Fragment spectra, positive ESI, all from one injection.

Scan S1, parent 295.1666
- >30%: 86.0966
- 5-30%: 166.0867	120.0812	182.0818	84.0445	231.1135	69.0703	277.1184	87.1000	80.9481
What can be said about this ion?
Low-mass fragments fit 166.0867 C9H12NO2+, 120.0812 C8H10N+, 86.0966 C5H12N+, 84.0445 C4H6NO+, 69.0703 C5H9+. Possible markers: 86.0966 (leucine or isoleucine immonium). tR 64 s.

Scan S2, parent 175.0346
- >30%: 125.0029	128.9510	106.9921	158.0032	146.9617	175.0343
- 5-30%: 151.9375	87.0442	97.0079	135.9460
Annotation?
No confident match or formula. tR 65 s.

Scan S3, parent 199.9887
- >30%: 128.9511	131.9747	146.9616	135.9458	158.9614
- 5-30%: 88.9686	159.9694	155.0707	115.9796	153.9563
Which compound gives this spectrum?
Reads as inorganic or metal-containing ion. Estimated probability 0.80. tR 66 s.

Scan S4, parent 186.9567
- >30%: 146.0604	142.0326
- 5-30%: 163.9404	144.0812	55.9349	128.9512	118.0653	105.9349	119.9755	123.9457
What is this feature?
Reads as inorganic or metal-containing ion. Estimated probability 0.80. tR 66 s.

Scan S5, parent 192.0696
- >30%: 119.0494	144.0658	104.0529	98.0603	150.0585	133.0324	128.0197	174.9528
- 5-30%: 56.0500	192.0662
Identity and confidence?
Tentatively N-acetyl-dl-methionine, CSCCC(NC(C)=O)C(=O)O (C7H13NO3S, [M+H]+). Likely class: Carboxylic acids and derivatives. Estimated probability 0.54. tR 66 s.
Annotated peaks: 56.0500 C3H6N+ loss of C4H8O3S | 98.0603 C5H8NO+ loss of C2H6O2S | 104.0529 C4H10NS+ loss of C3H4O3 | 133.0324 C5H9O2S+ loss of C2H5NO | 144.0658 C6H10NO3+ loss of CH4S | 150.0585 C5H12NO2S+ loss of C2H2O
Possible structures for C7H13NO3S [M+H]+ (probability): N-acetyl-dl-methionine, CSCCC(NC(C)=O)C(=O)O: 0.54 | none of these: 0.46

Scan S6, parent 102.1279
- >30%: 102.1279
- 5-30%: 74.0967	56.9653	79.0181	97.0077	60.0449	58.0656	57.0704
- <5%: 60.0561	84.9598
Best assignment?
Tentatively Triethylamine, CCN(CC)CC (C6H15N, [M+H]+). tR 67 s.

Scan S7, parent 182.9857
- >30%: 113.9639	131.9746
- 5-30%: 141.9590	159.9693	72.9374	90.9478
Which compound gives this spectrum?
Reads as inorganic or metal-containing ion. Estimated probability 0.80. tR 68 s.

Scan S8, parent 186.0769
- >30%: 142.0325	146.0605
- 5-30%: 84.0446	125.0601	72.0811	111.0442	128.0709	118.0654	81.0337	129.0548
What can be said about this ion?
Precursor loses C2H5NO2 to 111.0442. Low-mass fragments fit 129.0548 C6H9O3+, 128.0709 C6H10NO2+, 125.0601 C7H9O2+, 118.0654 C8H8N+, 111.0442 C6H7O2+, 84.0446 C4H6NO+, 81.0337 C5H5O+, 72.0811 C4H10N+. Possible markers: 84.0446 (glutamate or glutamine fragment). tR 69 s.

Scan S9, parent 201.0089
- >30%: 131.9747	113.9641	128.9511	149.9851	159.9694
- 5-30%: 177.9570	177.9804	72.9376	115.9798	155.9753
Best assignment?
Reads as inorganic or metal-containing ion. Estimated probability 0.80. tR 70 s.

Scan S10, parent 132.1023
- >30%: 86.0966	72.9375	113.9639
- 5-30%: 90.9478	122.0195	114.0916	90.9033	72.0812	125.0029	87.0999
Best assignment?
C6H14NO2+; most likely C6H13NO2 as [M+H]+. No structure assigned. Some main peaks are unassigned, so the spectrum may be mixed. tR 71 s.

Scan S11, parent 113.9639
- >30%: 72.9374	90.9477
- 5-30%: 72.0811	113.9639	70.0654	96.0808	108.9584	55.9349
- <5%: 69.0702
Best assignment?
Likely iron adduct ion: FeC2H4NO+. Estimated probability 0.97. tR 72 s.

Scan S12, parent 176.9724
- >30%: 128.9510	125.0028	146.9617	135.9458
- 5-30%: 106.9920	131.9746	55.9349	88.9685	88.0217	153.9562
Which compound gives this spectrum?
Reads as inorganic or metal-containing ion. Estimated probability 0.80. tR 72 s.

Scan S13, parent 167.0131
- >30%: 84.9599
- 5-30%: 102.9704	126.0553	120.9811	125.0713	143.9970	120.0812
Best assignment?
Likely calcium adduct ion: CaC5H7N2O2+. Estimated probability 0.65. tR 73 s.

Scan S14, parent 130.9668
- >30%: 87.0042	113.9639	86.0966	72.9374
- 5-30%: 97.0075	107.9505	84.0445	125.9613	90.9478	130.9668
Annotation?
Likely iron adduct ion: FeC2H5NO2+. A better scan would help confirm this. Estimated probability 0.95. tR 77 s.

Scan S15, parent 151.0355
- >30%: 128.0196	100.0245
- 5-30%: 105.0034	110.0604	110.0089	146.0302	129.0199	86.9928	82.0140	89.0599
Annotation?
Likely magnesium adduct ion: MgC5H7N2O2+. Estimated probability 0.79. tR 80 s.

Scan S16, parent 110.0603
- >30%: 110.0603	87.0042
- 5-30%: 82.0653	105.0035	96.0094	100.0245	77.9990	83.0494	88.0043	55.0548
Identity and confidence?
Ion formula probably C6H8NO+. A better scan would help confirm this. Some main peaks are unassigned, so the spectrum may be mixed. tR 83 s.

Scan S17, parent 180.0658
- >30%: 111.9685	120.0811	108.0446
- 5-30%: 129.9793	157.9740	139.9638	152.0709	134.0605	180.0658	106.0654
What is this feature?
Composition C9H10NO3+; not identified further. Some main peaks are unassigned, so the spectrum may be mixed. tR 85 s.

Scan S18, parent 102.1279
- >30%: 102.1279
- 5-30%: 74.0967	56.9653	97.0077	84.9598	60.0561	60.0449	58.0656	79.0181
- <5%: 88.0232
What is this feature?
Tentatively Triethylamine, CCN(CC)CC (C6H15N, [M+H]+). tR 87 s.

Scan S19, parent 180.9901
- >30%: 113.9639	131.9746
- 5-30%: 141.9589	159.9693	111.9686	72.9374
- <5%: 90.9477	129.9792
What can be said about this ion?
Reads as inorganic or metal-containing ion. Estimated probability 0.80. tR 88 s.

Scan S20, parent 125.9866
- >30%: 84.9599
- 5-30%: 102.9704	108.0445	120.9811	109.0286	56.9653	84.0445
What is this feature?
Likely calcium adduct ion: CaC3H4NO2+. Estimated probability 0.65. tR 89 s.

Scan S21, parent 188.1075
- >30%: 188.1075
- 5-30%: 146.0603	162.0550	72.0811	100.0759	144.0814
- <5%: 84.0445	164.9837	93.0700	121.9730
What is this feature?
C12H14NO+; most likely C12H13NO as [M+H]+. No structure assigned. A better scan would help confirm this. Estimated probability 0.75. tR 90 s.
Annotated peaks: 72.0811 C4H10N+ loss of C8H4O | 84.0445 C4H6NO+ loss of C8H8 | 93.0700 C7H9+ loss of C5H5NO | 100.0759 C5H10NO+ loss of C7H4 | 144.0814 C10H10N+ loss of C2H4O | 146.0603 C9H8NO+ loss of C3H6 | 188.1075 C12H14NO+ (precursor)

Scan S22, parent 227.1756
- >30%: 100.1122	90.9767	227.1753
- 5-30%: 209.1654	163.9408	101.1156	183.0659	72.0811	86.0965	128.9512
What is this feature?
Ion formula probably C12H23N2O2+. Estimated probability 0.81. tR 91 s.
Annotated peaks: 72.0811 C4H10N+ loss of C8H13NO2 | 86.0965 C5H12N+ loss of C7H11NO2 | 100.1122 C6H14N+ loss of C6H9NO2 | 209.1654 C12H21N2O+ loss of H2O | 227.1753 C12H23N2O2+ (precursor)
Possible structures for C12H22N2O2 [M+H]+ (probability): 1,8-diazacyclotetradecane-2,7-dione, O=C1CCCCC(=O)NCCCCCCN1: 0.23 | none of these: 0.77

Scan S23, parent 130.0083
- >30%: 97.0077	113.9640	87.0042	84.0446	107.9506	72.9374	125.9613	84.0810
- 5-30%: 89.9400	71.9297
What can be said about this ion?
No annotation. tR 92 s.

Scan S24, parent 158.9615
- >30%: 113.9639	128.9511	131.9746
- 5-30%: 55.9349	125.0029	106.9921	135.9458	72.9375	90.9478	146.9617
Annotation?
Reads as inorganic or metal-containing ion. Estimated probability 0.80. tR 93 s.

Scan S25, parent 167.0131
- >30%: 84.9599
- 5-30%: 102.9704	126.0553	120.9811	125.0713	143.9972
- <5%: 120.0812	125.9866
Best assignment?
Likely calcium adduct ion: CaC5H7N2O2+. Estimated probability 0.65. tR 94 s.

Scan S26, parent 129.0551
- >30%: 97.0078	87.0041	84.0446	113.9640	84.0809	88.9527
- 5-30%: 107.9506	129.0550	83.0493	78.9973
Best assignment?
Precursor loses CH2O2 to 83.0493. Low-mass fragments fit 84.0446 C4H6NO+, 83.0493 C5H7O+. Possible markers: 84.0446 (glutamate or glutamine fragment). tR 94 s.

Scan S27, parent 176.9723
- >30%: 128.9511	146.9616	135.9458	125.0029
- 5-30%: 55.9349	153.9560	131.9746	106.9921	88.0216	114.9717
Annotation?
Reads as inorganic or metal-containing ion. Estimated probability 0.80. tR 95 s.

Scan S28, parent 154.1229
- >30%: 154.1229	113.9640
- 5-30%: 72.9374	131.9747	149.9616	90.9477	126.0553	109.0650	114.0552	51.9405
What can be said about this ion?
Ion formula probably C9H16NO+. A better scan would help confirm this. tR 95 s.

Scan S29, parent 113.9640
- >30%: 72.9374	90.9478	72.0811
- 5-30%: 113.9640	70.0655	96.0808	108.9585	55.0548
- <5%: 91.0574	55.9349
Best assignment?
Likely iron adduct ion: FeC2H4NO+. Estimated probability 0.97. tR 95 s.

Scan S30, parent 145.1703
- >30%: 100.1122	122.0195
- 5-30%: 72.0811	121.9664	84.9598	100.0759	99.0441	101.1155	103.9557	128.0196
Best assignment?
C8H21N2+; most likely C8H20N2 as [M+H]+. No structure assigned. Some main peaks are unassigned, so the spectrum may be mixed. tR 97 s.

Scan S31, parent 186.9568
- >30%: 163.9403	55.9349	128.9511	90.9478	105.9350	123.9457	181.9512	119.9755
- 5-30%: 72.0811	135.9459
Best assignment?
Reads as inorganic or metal-containing ion. Estimated probability 0.80. tR 99 s.

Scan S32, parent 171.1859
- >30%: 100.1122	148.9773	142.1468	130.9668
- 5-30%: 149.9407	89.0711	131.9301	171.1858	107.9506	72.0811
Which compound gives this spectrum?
Composition C10H23N2+; not identified further. A better scan would help confirm this. tR 105 s.

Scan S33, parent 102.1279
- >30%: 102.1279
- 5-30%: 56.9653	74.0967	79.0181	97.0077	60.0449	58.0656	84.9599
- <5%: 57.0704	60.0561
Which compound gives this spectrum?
Ion formula probably C6H16N+. tR 109 s.

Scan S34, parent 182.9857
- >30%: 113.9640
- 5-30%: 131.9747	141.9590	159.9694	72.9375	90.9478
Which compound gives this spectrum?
Reads as inorganic or metal-containing ion. Estimated probability 0.80. tR 109 s.

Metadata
Organism: Homo sapiens
MS platform: Q Exactive
Preparation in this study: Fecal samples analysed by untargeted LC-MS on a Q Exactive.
Clinical group: inflammatory bowel disease
Material: feces
Data set: IBD Stool Samples Metabolomics
Keywords: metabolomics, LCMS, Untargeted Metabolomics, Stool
